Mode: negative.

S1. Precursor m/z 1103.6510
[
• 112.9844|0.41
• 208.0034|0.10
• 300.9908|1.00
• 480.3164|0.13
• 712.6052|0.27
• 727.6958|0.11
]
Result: Ion formula probably C60H95O18-. This scan alone may not settle the call. Elutes at 575 s. Collision energy 40.

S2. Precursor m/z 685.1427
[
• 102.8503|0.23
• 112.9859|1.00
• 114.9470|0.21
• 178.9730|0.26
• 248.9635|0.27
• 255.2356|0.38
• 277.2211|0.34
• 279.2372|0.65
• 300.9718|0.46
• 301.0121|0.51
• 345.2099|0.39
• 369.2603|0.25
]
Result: Likely inorganic or metal-containing ion. This scan alone may not settle the call. Elutes at 567 s. Collision energy 40.

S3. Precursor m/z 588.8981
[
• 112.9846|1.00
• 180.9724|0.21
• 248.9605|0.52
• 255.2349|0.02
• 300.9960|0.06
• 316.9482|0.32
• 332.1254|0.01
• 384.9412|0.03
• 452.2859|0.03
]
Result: Likely inorganic or metal-containing ion. Elutes at 566 s. Collision energy 40.

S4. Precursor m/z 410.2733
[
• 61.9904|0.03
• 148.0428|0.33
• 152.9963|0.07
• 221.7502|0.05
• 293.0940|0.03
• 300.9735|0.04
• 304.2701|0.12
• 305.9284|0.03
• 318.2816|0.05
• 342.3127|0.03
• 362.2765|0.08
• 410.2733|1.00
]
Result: A weak lead: FA 18:2 amide of methionine, C23H41NO3S, [M-H]-. Elutes at 570 s. Collision energy 40.

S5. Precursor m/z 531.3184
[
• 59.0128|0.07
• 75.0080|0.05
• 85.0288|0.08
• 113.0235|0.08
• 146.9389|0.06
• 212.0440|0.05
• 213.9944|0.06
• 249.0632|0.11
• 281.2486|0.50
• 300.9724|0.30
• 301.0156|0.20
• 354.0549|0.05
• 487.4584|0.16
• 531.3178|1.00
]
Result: Formula: undetermined. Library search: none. Elutes at 566 s. Collision energy 40.

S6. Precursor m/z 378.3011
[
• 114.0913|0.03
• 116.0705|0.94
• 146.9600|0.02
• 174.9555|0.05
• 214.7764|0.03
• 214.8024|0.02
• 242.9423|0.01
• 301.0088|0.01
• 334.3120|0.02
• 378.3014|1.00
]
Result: A weak lead: FA 18:2 amide of valine, C23H41NO3, [M-H]-. Elutes at 576 s. Collision energy 40.
Assigned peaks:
378.3014 = C23H40NO3- (precursor)
116.0705 = C5H10NO2-

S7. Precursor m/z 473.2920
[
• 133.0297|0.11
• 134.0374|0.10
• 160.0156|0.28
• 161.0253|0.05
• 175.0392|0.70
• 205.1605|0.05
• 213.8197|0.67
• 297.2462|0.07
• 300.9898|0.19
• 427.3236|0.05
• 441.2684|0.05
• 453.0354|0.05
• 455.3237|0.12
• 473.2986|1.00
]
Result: Formula: undetermined. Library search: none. Elutes at 565 s. Collision energy 40.

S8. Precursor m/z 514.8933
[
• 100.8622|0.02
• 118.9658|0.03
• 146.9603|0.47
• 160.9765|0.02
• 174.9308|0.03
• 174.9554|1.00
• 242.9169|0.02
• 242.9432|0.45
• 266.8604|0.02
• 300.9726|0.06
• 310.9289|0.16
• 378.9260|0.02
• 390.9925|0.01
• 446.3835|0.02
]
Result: Likely inorganic or metal-containing ion. This scan alone may not settle the call. Elutes at 566 s. Collision energy 40.

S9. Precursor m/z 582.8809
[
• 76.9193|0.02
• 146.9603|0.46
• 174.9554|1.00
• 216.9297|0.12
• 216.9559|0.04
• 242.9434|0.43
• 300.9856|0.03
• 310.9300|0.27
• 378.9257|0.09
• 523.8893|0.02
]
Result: Likely inorganic or metal-containing ion. Elutes at 566 s. Collision energy 40.

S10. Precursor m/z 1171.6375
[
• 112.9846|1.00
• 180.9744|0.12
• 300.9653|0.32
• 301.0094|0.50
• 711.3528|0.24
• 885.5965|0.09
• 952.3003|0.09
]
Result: Ion formula probably C61H96NaO20-. Another ion of the same compound would help confirm this. Elutes at 575 s. Collision energy 40.
Assigned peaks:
885.5965 = C59H81O6-
300.9653 = C4H6NaO14-
112.9846 = C2H2NaO4-

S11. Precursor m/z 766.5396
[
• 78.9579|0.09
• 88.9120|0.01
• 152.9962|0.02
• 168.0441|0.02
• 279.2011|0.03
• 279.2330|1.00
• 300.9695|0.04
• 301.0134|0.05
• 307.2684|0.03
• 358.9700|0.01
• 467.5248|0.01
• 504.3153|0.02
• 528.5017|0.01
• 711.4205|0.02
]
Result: Ion formula probably C43H77NO8P-. Another ion of the same compound would help confirm this. Elutes at 572 s. Collision energy 40.

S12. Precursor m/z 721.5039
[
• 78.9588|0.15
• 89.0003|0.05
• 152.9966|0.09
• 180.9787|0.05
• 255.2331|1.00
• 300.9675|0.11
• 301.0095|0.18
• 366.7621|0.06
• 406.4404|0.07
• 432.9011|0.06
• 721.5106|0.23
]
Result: Composition C38H74O10P-; not identified further. This scan alone may not settle the call. Elutes at 572 s. Collision energy 40.

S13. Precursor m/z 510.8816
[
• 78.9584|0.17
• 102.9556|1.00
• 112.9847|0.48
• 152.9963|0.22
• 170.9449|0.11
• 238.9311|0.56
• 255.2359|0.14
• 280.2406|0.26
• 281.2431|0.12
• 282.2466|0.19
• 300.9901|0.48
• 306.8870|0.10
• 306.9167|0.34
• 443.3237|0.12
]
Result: Likely inorganic or metal-containing ion. The spectrum may be mixed. Elutes at 565 s. Collision energy 40.

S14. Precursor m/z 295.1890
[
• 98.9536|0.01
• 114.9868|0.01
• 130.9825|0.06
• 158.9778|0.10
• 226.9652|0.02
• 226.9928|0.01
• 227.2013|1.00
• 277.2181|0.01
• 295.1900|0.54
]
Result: Ion formula probably C17H27O4-. Elutes at 569 s. Collision energy 40.

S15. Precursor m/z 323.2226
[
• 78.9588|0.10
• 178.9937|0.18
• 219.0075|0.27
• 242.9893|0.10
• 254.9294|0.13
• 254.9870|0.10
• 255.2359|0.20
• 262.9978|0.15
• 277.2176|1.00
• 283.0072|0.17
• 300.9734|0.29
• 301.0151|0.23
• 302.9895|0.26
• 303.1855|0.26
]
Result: Ion formula probably C19H31O4-. This scan alone may not settle the call. Some main peaks are unassigned, so the spectrum may be mixed. Elutes at 568 s. Collision energy 40.

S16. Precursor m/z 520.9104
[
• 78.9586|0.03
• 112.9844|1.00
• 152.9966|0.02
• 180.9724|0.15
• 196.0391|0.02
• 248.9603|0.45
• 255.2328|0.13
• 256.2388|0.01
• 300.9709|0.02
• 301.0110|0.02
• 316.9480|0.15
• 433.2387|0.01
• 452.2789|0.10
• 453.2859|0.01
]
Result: Likely inorganic or metal-containing ion. Elutes at 566 s. Collision energy 40.

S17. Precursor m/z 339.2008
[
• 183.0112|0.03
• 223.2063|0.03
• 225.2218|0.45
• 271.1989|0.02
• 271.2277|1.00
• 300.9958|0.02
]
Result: Ion formula probably C19H31O3S-. This scan alone may not settle the call. The spectrum may be mixed. Elutes at 567 s. Collision energy 40.

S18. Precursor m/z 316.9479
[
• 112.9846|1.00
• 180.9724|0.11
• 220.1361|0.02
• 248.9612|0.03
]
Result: Probably not a sample metabolite as such: salt cluster ion, C5HO6F6Na2-. Elutes at 568 s. Collision energy 40.

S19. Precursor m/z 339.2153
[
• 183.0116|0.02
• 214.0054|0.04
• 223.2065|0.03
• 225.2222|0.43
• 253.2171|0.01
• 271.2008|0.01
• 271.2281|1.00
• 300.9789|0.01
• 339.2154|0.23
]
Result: Composition C17H32NaO5-; not identified further. Another ion of the same compound would help confirm this. Elutes at 567 s. Collision energy 40.

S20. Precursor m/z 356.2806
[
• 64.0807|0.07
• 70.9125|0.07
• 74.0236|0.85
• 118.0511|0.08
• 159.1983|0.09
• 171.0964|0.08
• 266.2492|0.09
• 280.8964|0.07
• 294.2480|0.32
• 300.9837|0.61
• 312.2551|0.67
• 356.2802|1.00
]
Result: [M-H]- of C20H39NO4; a weak lead is Thr-C16:0, CCCCCCCCCCCCCCCC(=O)NC(C(=O)O)C(C)O or something close to it. Elutes at 564 s. Collision energy 40.

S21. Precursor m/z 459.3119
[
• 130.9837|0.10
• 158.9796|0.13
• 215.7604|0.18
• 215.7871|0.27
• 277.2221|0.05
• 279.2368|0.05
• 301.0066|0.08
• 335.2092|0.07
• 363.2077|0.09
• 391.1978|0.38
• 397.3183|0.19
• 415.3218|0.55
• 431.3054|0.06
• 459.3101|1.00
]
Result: Ion formula probably C28H43O5-. This scan alone may not settle the call. Elutes at 568 s. Collision energy 40.

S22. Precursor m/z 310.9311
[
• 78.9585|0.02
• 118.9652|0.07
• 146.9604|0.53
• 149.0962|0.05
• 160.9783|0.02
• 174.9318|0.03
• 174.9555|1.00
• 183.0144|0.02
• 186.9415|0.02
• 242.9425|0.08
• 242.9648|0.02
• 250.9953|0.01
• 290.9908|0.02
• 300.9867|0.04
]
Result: Likely inorganic or metal-containing ion. Elutes at 565 s. Collision energy 40.

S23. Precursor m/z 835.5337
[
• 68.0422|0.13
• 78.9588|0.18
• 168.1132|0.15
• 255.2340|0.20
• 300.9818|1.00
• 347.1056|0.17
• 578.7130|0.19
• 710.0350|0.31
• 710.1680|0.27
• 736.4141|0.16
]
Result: Ion formula probably C43H80O13P-. Elutes at 567 s. Collision energy 40.

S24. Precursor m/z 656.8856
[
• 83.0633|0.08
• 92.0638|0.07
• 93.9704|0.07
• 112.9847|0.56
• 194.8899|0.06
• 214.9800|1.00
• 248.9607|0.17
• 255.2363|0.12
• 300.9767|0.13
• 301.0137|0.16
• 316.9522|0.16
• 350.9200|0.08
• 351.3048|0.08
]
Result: Likely inorganic or metal-containing ion. Elutes at 565 s. Collision energy 40.

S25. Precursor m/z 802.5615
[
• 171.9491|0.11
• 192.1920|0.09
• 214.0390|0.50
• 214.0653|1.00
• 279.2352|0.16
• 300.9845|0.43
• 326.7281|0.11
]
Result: Likely the lipid PC 34:2 (C42H80NO8P, [M+HCOO]-). This scan alone may not settle the call. Elutes at 568 s. Collision energy 40.
Assigned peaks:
214.0390 = C9H11O4P-•

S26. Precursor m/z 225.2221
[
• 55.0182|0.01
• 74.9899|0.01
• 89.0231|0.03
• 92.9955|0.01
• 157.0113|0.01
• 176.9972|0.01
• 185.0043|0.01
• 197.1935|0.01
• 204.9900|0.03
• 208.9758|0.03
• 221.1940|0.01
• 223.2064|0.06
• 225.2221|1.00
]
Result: Composition C15H29O-; not identified further. Another ion of the same compound would help confirm this. Elutes at 567 s. Collision energy 40.

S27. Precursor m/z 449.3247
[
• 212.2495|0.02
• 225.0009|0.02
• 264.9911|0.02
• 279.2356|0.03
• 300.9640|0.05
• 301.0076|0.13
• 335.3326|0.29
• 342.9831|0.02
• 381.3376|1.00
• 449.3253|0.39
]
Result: Ion formula probably C25H46NaO5-. Another ion of the same compound would help confirm this. Elutes at 570 s. Collision energy 40.

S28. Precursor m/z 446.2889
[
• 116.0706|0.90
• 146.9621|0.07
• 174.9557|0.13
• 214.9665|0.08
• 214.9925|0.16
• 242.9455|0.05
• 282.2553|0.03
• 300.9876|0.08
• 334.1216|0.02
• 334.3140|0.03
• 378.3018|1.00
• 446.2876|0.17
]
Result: Ion formula probably C24H41NNaO5-. Another ion of the same compound would help confirm this. Elutes at 576 s. Collision energy 40.

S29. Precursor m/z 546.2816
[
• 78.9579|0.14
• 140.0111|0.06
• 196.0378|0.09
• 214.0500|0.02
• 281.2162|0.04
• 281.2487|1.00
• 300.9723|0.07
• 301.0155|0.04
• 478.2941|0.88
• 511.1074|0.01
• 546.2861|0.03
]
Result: Ion formula probably C24H46NNaO9P-. Another ion of the same compound would help confirm this. Elutes at 571 s. Collision energy 40.

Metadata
Source: Triticum aestivum
Mass spectrometer: Thermo Q Exactive HF-X Orbitrap
Study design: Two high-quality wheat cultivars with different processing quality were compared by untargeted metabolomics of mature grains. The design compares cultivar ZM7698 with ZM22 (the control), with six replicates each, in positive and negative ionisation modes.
Extract: 80% methanol
Strain: Zhoumai 22
Material: grain
Method: negative polarity, C18
This injection: cultivar: ZM22
Project: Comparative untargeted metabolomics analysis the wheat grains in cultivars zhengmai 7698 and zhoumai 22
